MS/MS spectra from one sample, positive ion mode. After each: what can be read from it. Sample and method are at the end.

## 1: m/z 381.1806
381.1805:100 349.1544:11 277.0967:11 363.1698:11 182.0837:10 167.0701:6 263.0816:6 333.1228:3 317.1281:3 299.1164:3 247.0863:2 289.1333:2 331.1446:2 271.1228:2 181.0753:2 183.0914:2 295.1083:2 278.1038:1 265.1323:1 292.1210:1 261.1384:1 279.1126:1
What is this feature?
Likely formula C22H24N2O4 ([M+H]+, ion C22H25N2O4+). RT = 139 s.
Annotated peaks: 381.1805 = C22H25N2O4+ precursor | 363.1698 = C22H23N2O3+ | 349.1544 = C21H21N2O3+ | 333.1228 = C20H17N2O3+ | 331.1446 = C21H19N2O2+ | 317.1281 = C20H17N2O2+ | 299.1164 = C20H15N2O+ | 295.1083 = C17H15N2O3+ | 292.1210 = C18H16N2O2+• | 289.1333 = C19H17N2O+ | 279.1126 = C17H15N2O2+ | 278.1038 = C17H14N2O2+• | 277.0967 = C17H13N2O2+ | 271.1228 = C19H15N2+ | 265.1323 = C17H17N2O+ | 263.0816 = C16H11N2O2+ | 261.1384 = C18H17N2+ | 247.0863 = C16H11N2O+ | 183.0914 = C12H11N2+ | 182.0837 = C12H10N2+• | 181.0753 = C12H9N2+ | 167.0701 = C9H11O3+

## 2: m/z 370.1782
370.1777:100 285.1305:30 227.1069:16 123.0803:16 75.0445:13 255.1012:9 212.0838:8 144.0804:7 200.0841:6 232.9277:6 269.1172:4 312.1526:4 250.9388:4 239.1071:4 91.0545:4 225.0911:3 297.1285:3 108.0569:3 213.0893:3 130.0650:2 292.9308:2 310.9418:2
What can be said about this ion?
By mass alone: 144.0804 C10H10N+, 130.0650 C9H8N+, 91.0545 C7H7+, 75.0445 C3H7O2+. No formula scored well. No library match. RT = 145 s

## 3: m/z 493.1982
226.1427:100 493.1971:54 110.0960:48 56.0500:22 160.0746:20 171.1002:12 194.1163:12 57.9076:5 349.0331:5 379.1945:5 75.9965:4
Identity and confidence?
By mass alone: 110.0960 C7H12N+, 56.0500 C3H6N+. No formula scored well. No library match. RT = 144 s

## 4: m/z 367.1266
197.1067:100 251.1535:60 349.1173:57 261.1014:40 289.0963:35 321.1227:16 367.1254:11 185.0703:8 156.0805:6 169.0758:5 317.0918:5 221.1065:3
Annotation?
Best ion formula, uncertain: C20H19N2O5+. May be an in-source fragment. RT = 151 s.
Annotated peaks: 367.1254 = C20H19N2O5+ precursor | 349.1173 = C20H17N2O4+ | 321.1227 = C19H17N2O3+ | 317.0918 = C19H13N2O3+ | 289.0963 = C18H13N2O2+ | 261.1014 = C17H13N2O+ | 251.1535 = C17H19N2+ | 197.1067 = C13H13N2+ | 185.0703 = C11H9N2O+ | 169.0758 = C11H9N2+ | 156.0805 = C11H10N+

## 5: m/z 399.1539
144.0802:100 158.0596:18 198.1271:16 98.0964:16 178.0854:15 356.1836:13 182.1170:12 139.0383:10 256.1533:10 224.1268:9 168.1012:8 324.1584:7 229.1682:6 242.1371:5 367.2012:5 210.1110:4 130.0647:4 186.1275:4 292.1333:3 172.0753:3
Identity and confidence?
Best ion formula, uncertain: C21H23N2O6+. This ion alone may not settle the call. RT = 150 s.
Annotated peaks: 324.1584 = C20H22NO3+ | 224.1268 = C12H18NO3+ | 198.1271 = C14H16N+ | 182.1170 = C10H16NO2+ | 178.0854 = C10H12NO2+ | 168.1012 = C9H14NO2+ | 158.0596 = C10H8NO+ | 144.0802 = C10H10N+ | 139.0383 = C7H7O3+ | 130.0647 = C9H8N+ | 98.0964 = C6H12N+

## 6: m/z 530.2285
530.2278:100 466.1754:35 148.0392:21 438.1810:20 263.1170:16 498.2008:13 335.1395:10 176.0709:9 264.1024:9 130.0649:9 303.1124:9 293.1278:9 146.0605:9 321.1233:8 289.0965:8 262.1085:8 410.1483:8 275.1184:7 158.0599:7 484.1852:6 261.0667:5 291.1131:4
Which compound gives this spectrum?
Likely formula C30H31N3O6 ([M+H]+, ion C30H32N3O6+). RT = 143 s.
Annotated peaks: 530.2278 = C30H32N3O6+ precursor | 498.2008 = C29H28N3O5+ | 484.1852 = C28H26N3O5+ | 466.1754 = C28H24N3O4+ | 438.1810 = C27H24N3O3+ | 410.1483 = C25H20N3O3+ | 335.1395 = C20H19N2O3+ | 321.1233 = C19H17N2O3+ | 303.1124 = C19H15N2O2+ | 293.1278 = C18H17N2O2+ | 291.1131 = C18H15N2O2+ | 289.0965 = C18H13N2O2+ | 275.1184 = C18H15N2O+ | 264.1024 = C17H14NO2+ | 263.1170 = C17H15N2O+ | 262.1085 = C14H16NO4+ | 261.0667 = C16H9N2O2+ | 176.0709 = C10H10NO2+ | 158.0599 = C10H8NO+ | 148.0392 = C8H6NO2+ | 146.0605 = C9H8NO+ | 130.0649 = C9H8N+

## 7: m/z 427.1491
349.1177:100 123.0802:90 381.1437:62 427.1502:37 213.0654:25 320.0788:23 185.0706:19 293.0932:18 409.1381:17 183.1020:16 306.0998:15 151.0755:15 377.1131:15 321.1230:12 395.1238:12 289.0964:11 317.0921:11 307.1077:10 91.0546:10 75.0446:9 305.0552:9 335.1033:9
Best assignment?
Likely formula C22H22N2O7 ([M+H]+, ion C22H23N2O7+). RT = 152 s.
Annotated peaks: 427.1502 = C22H23N2O7+ precursor | 409.1381 = C22H21N2O6+ | 395.1238 = C21H19N2O6+ | 381.1437 = C21H21N2O5+ | 377.1131 = C21H17N2O5+ | 349.1177 = C20H17N2O4+ | 335.1033 = C19H15N2O4+ | 321.1230 = C19H17N2O3+ | 320.0788 = C18H12N2O4+• | 317.0921 = C19H13N2O3+ | 307.1077 = C18H15N2O3+ | 306.0998 = C18H14N2O3+• | 293.0932 = C17H13N2O3+ | 289.0964 = C18H13N2O2+ | 213.0654 = C12H9N2O2+ | 185.0706 = C11H9N2O+ | 183.1020 = C10H15O3+ | 151.0755 = C9H11O2+ | 123.0802 = C8H11O+ | 91.0546 = C7H7+ | 75.0446 = C3H7O2+

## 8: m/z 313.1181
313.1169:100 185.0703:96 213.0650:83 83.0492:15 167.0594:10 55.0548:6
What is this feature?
Best ion formula, uncertain: C17H17N2O4+. RT = 149 s.
Annotated peaks: 313.1169 = C17H17N2O4+ precursor | 213.0650 = C12H9N2O2+ | 185.0703 = C11H9N2O+ | 167.0594 = C11H7N2+ | 83.0492 = C5H7O+ | 55.0548 = C4H7+

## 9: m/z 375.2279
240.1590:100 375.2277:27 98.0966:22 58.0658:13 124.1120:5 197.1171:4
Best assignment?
Best ion formula, uncertain: C21H31N2O4+. RT = 141 s.
Annotated peaks: 375.2277 = C21H31N2O4+ precursor | 240.1590 = C13H22NO3+ | 124.1120 = C8H14N+ | 98.0966 = C6H12N+ | 58.0658 = C3H8N+

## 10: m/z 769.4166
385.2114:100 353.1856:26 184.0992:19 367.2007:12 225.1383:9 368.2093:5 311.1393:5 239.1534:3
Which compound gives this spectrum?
Best ion formula, uncertain: C44H57N4O8+. RT = 155 s.
Annotated peaks: 385.2114 = C22H29N2O4+ | 367.2007 = C22H27N2O3+ | 353.1856 = C21H25N2O3+ | 311.1393 = C18H19N2O3+ | 225.1383 = C15H17N2+ | 184.0992 = C12H12N2+•

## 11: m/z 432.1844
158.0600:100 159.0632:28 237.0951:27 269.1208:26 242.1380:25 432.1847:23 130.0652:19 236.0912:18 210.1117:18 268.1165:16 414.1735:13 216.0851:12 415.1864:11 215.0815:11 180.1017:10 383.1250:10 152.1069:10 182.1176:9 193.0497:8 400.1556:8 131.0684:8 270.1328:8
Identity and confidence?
Likely formula C22H26N2O7 ([M+H]+, ion C22H27N2O7+). Class: Indoles and derivatives. The selected precursor is its M+1 isotope peak. RT = 138 s

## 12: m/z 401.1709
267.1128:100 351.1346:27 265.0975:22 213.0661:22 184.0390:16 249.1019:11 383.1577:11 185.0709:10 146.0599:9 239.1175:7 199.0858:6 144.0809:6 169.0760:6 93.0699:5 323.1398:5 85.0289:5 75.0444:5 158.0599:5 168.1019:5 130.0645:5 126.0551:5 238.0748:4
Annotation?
Likely formula C21H24N2O6 ([M+H]+, ion C21H25N2O6+). RT = 141 s.
Annotated peaks: 351.1346 = C20H19N2O4+ | 323.1398 = C19H19N2O3+ | 267.1128 = C16H15N2O2+ | 265.0975 = C16H13N2O2+ | 249.1019 = C16H13N2O+ | 239.1175 = C15H15N2O+ | 213.0661 = C12H9N2O2+ | 199.0858 = C12H11N2O+ | 185.0709 = C11H9N2O+ | 184.0390 = C11H6NO2+ | 169.0760 = C11H9N2+ | 168.1019 = C9H14NO2+ | 158.0599 = C10H8NO+ | 146.0599 = C9H8NO+ | 144.0809 = C10H10N+ | 130.0645 = C9H8N+ | 126.0551 = C6H8NO2+ | 93.0699 = C7H9+ | 85.0289 = C4H5O2+ | 75.0444 = C3H7O2+

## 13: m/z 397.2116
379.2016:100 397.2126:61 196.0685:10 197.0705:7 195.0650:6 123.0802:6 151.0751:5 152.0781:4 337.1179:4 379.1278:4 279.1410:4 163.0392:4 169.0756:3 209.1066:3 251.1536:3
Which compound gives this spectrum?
Likely formula C23H28N2O4 ([M+H]+, ion C23H29N2O4+). RT = 141 s.
Annotated peaks: 397.2126 = C23H29N2O4+ precursor | 379.2016 = C23H27N2O3+ | 197.0705 = C12H9N2O+ | 195.0650 = C10H11O4+ | 151.0751 = C9H11O2+ | 123.0802 = C8H11O+

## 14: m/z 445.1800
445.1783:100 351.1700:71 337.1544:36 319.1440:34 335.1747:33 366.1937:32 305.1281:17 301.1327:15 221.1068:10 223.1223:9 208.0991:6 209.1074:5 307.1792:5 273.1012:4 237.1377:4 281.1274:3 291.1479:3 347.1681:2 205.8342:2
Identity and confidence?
Candidate ion formulas, none certain: C23H29N2O5S+, score 0.32. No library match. RT = 138 s

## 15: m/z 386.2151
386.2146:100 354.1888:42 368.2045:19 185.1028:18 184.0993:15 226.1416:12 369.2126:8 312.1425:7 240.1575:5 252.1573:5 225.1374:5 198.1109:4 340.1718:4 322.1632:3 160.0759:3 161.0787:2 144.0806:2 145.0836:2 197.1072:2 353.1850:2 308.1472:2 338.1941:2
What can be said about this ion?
Ion formula C22H29N2O4+; adduct and structure open. The selected precursor is its M+1 isotope peak. RT = 154 s

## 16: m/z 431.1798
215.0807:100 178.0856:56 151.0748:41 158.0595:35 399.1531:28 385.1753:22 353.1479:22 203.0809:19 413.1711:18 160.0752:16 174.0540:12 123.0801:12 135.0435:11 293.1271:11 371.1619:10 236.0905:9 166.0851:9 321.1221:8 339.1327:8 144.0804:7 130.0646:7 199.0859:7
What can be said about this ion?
Best ion formula, uncertain: C22H27N2O7+. RT = 150 s.
Annotated peaks: 413.1711 = C22H25N2O6+ | 399.1531 = C21H23N2O6+ | 385.1753 = C21H25N2O5+ | 371.1619 = C20H23N2O5+ | 353.1479 = C20H21N2O4+ | 339.1327 = C19H19N2O4+ | 321.1221 = C19H17N2O3+ | 293.1271 = C18H17N2O2+ | 236.0905 = C12H14NO4+ | 215.0807 = C12H11N2O2+ | 203.0809 = C11H11N2O2+ | 199.0859 = C12H11N2O+ | 178.0856 = C10H12NO2+ | 174.0540 = C10H8NO2+ | 160.0752 = C10H10NO+ | 158.0595 = C10H8NO+ | 151.0748 = C9H11O2+ | 144.0804 = C10H10N+ | 135.0435 = C8H7O2+ | 130.0646 = C9H8N+ | 123.0801 = C8H11O+

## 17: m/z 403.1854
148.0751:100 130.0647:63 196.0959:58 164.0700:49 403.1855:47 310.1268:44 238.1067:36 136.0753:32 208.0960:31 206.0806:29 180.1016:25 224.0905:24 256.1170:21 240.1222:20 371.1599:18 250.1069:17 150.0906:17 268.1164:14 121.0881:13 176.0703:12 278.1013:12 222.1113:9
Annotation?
Neutral losses: CH4O to 371.1599. By mass alone: 130.0647 C9H8N+. Candidate ion formulas, none certain: C21H27N2O6+, score 0.16. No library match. RT = 146 s

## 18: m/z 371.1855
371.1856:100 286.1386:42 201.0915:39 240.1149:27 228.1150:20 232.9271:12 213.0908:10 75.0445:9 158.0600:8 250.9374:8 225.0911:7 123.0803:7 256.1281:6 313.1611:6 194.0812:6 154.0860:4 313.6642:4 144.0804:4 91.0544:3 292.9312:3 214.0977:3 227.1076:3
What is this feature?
Best ion formula, uncertain: C22H27O5+. RT = 140 s.
Annotated peaks: 371.1856 = C22H27O5+ precursor | 240.1149 = C16H16O2+• | 228.1150 = C15H16O2+• | 227.1076 = C15H15O2+ | 225.0911 = C15H13O2+ | 213.0908 = C14H13O2+ | 201.0915 = C13H13O2+ | 123.0803 = C8H11O+ | 91.0544 = C7H7+ | 75.0445 = C3H7O2+

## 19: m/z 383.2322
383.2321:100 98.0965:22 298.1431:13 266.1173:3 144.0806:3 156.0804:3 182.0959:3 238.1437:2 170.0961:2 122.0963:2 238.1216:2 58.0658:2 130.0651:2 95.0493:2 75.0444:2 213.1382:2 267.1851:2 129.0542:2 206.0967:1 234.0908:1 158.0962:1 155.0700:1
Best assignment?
Likely formula C23H30N2O3 ([M+H]+, ion C23H31N2O3+). RT = 153 s.
Annotated peaks: 383.2321 = C23H31N2O3+ precursor | 298.1431 = C18H20NO3+ | 267.1851 = C18H23N2+ | 266.1173 = C17H16NO2+ | 238.1437 = C13H20NO3+ | 238.1216 = C16H16NO+ | 213.1382 = C14H17N2+ | 206.0967 = C15H12N+ | 182.0959 = C13H12N+ | 170.0961 = C12H12N+ | 158.0962 = C11H12N+ | 156.0804 = C11H10N+ | 155.0700 = C8H11O3+ | 144.0806 = C10H10N+ | 130.0651 = C9H8N+ | 129.0542 = C6H9O3+ | 122.0963 = C8H12N+ | 98.0965 = C6H12N+ | 95.0493 = C6H7O+ | 75.0444 = C3H7O2+ | 58.0658 = C3H8N+

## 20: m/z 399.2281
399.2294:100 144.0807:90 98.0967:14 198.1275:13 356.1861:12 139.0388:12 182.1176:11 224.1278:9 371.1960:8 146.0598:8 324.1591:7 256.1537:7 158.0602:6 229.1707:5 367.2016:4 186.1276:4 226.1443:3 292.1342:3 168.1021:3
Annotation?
[M+H]+ of C23H30N2O4; a weak lead is CCC1CN(C)CCc2c([nH]c3ccccc23)C(=O)CC1C(=COC)C(=O)OC or something close to it. RT = 147 s.
Annotated peaks: 399.2294 = C23H31N2O4+ precursor | 371.1960 = C21H27N2O4+ | 367.2016 = C22H27N2O3+ | 356.1861 = C21H26NO4+ | 324.1591 = C20H22NO3+ | 256.1537 = C13H22NO4+ | 229.1707 = C15H21N2+ | 224.1278 = C12H18NO3+ | 198.1275 = C14H16N+ | 186.1276 = C13H16N+ | 182.1176 = C10H16NO2+ | 158.0602 = C10H8NO+ | 146.0598 = C9H8NO+ | 144.0807 = C10H10N+ | 139.0388 = C7H7O3+ | 98.0967 = C6H12N+
Structure candidates for C23H30N2O4 [M+H]+, most likely first: CCC1CN(C)CCc2c([nH]c3ccccc23)C(=O)CC1C(=COC)C(=O)OC, p=0.16 | not listed, p=0.84

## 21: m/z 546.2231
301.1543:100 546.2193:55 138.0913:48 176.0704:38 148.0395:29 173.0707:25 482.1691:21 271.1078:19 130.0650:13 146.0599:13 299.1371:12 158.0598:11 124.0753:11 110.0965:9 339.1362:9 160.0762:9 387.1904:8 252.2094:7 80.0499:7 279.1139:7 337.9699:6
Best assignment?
By mass alone: 138.0913 C8H12NO+, 130.0650 C9H8N+, 110.0965 C7H12N+, 80.0499 C5H6N+. No formula scored well. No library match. RT = 143 s

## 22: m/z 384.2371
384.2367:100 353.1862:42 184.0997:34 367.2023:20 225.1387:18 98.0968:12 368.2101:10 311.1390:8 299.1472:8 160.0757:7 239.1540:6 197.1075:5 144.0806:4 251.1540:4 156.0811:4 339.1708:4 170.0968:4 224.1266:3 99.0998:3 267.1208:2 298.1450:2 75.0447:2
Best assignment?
Best ion formula, uncertain: C23H31N2O3+. The selected precursor is its M+1 isotope peak. RT = 156 s

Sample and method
Instrument: LTQ Orbitrap
This injection: method: positive mode, LTQ Orbitrap; run type: standard; material: pure plant-isolated natural compound
Data set: MSMS-Chooser-[PF017811-01]
MassIVE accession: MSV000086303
